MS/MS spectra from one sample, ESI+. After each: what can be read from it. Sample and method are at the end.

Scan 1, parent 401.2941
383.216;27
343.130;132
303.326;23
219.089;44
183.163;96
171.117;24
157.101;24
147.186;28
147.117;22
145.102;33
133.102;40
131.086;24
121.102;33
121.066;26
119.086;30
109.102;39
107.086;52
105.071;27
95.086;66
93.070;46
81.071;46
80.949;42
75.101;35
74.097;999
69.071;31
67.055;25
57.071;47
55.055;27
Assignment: Fragments with one fitting formula: 107.086 C8H11+, 95.086 C7H11+, 74.097 C4H12N+. Elutes at 587 s.

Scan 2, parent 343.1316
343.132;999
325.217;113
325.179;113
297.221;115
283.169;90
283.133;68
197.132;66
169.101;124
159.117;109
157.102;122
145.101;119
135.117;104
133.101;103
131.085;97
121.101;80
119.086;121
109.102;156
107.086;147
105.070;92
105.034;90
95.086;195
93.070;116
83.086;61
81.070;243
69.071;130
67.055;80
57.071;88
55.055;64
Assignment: Fragments with one fitting formula: 159.117 C12H15+, 157.102 C12H13+, 135.117 C10H15+, 133.101 C10H13+, 121.101 C9H13+, 119.086 C9H11+, 109.102 C8H13+, 107.086 C8H11+, 105.070 C8H9+, 95.086 C7H11+, 93.070 C7H9+, 83.086 C6H11+, 81.070 C6H9+, 69.071 C5H9+, 55.055 C4H7+. Elutes at 587 s.

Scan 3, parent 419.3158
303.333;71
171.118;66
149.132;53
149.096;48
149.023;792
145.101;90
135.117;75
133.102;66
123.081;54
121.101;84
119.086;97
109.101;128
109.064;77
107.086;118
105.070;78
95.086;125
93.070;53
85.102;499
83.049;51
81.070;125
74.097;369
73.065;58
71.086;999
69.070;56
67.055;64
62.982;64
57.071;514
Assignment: Tentatively Diisononyl phthalate, CC(C)CCCCCCOC(=O)c1ccccc1C(=O)OCCCCCCC(C)C or a related isomer (C26H42O4, [M+H]+). Confidence 0.60. Elutes at 589 s.
Peak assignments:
- 171.118 C13H15+
- 149.096 C10H13O+
- 149.023 C8H5O3+
- 145.101 C11H13+
- 135.117 C10H15+
- 133.102 C10H13+
- 123.081 C8H11O+
- 121.101 C9H13+
- 119.086 C9H11+
- 109.101 C8H13+
- 109.064 C7H9O+
- 107.086 C8H11+
- 105.070 C8H9+
- 95.086 C7H11+
- 93.070 C7H9+
- 85.102 C6H13+
- 83.049 C5H7O+
- 81.070 C6H9+
- 73.065 C4H9O+
- 71.086 C5H11+
- 69.070 C5H9+
- 67.055 C5H7+
- 57.071 C4H9+
Candidates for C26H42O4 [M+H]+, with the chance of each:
- Diisononyl phthalate, CC(C)CCCCCCOC(=O)c1ccccc1C(=O)OCCCCCCC(C)C (60%)
- Bis(3,5,5-trimethylhexyl) phthalate, CC(CCOC(=O)c1ccccc1C(=O)OCCC(C)CC(C)(C)C)CC(C)(C)C (4%)
- not listed (36%)

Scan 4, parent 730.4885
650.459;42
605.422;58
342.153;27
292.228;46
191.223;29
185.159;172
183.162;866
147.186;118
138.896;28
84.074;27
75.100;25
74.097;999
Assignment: Fragments with one fitting formula: 74.097 C4H12N+. Candidate ion formulas, none certain: C42H68NO9+ (57% of fragment height). Elutes at 590 s.

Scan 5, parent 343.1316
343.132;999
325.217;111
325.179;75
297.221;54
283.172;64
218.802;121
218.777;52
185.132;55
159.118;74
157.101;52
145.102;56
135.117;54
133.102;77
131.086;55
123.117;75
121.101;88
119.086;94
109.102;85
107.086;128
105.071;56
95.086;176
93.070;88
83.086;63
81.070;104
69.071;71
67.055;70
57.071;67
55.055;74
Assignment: Fragments with one fitting formula: 145.102 C11H13+, 135.117 C10H15+, 133.102 C10H13+, 131.086 C10H11+, 123.117 C9H15+, 121.101 C9H13+, 119.086 C9H11+, 109.102 C8H13+, 107.086 C8H11+, 105.071 C8H9+, 95.086 C7H11+, 93.070 C7H9+, 83.086 C6H11+, 81.070 C6H9+. Elutes at 594 s.

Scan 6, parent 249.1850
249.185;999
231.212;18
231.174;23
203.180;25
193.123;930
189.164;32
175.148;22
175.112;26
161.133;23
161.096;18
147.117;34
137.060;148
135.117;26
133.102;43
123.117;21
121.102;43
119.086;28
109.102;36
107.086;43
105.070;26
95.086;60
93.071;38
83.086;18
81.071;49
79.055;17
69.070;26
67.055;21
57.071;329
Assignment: [M+H]+ of C16H24O2, probably 3',5'-Bis(tert-butyl)-4'-hydroxyacetophenone, CC(=O)c1cc(C(C)(C)C)c(O)c(C(C)(C)C)c1. Confidence 0.72. Elutes at 599 s.
Peak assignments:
- 249.185 C16H25O2+ precursor
- 193.123 C12H17O2+ from *c1cc(C(C)=O)cc(C(C)(C)C)c1O
- 137.060 C8H9O2+
- 133.102 C10H13+
- 121.102 C9H13+
- 107.086 C8H11+
- 95.086 C7H11+
- 93.071 C7H9+
- 81.071 C6H9+
- 57.071 C4H9+ from *C(C)(C)C
Candidates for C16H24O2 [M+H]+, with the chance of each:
- 3',5'-Bis(tert-butyl)-4'-hydroxyacetophenone, CC(=O)c1cc(C(C)(C)C)c(O)c(C(C)(C)C)c1 (72%)
- 1-(3,5-ditert-butyl-2-hydroxyphenyl)ethanone, CC(=O)c1cc(C(C)(C)C)cc(C(C)(C)C)c1O (3%)
- 7-tert-butyl-2,2,8-trimethyl-3,4-dihydrochromen-6-ol, Cc1c2c(cc(O)c1C(C)(C)C)CCC(C)(C)O2 (3%)
- not listed (22%)

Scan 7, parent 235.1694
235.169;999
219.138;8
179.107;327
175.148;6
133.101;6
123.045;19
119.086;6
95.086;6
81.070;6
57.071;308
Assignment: [M+H]+ of C15H22O2, probably 3,5-Ditert-butyl-4-hydroxybenzaldehyde, CC(C)(C)c1cc(C=O)cc(C(C)(C)C)c1O. Confidence 0.88. Elutes at 599 s.
Peak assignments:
- 235.169 C15H23O2+ precursor
- 179.107 C11H15O2+ from *c1cc(C=O)cc(C(C)(C)C)c1O
- 123.045 C7H7O2+
- 57.071 C4H9+ from *C(C)(C)C
Candidates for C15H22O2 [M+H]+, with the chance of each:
- 3,5-Ditert-butyl-4-hydroxybenzaldehyde, CC(C)(C)c1cc(C=O)cc(C(C)(C)C)c1O (88%)
- 3,5-Di-tert-butylsalicylaldehyde, CC(C)(C)c1cc(C=O)c(O)c(C(C)(C)C)c1 (6%)
- not listed (6%)

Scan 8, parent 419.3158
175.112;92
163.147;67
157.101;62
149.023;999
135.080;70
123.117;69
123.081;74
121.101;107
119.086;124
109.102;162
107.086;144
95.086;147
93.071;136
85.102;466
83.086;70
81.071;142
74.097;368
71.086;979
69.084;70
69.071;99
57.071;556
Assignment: Tentatively Diisononyl phthalate, CC(C)CCCCCCOC(=O)c1ccccc1C(=O)OCCCCCCC(C)C or a related isomer (C26H42O4, [M+H]+). Confidence 0.60. Elutes at 600 s.
Peak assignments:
- 175.112 C12H15O+
- 157.101 C12H13+
- 149.023 C8H5O3+
- 135.080 C9H11O+
- 123.117 C9H15+
- 123.081 C8H11O+
- 121.101 C9H13+
- 119.086 C9H11+
- 109.102 C8H13+
- 107.086 C8H11+
- 95.086 C7H11+
- 93.071 C7H9+
- 85.102 C6H13+
- 83.086 C6H11+
- 81.071 C6H9+
- 71.086 C5H11+
- 69.071 C5H9+
- 57.071 C4H9+
Candidates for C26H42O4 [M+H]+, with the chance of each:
- Diisononyl phthalate, CC(C)CCCCCCOC(=O)c1ccccc1C(=O)OCCCCCCC(C)C (60%)
- Bis(3,5,5-trimethylhexyl) phthalate, CC(CCOC(=O)c1ccccc1C(=O)OCCC(C)CC(C)(C)C)CC(C)(C)C (4%)
- not listed (36%)

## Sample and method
Source given for the study: environmental samples
Instrument: Q Exactive HF
Preparation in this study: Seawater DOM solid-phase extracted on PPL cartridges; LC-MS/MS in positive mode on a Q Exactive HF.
Sample: material: seawater dissolved organic matter; extract: PPL solid-phase extraction; setting: ocean cast 43; method: LC-MS/MS positive mode, Q Exactive HF
Dataset: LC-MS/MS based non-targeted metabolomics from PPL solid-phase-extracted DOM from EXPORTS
Keywords: DOM, LC-MS/MS
Repository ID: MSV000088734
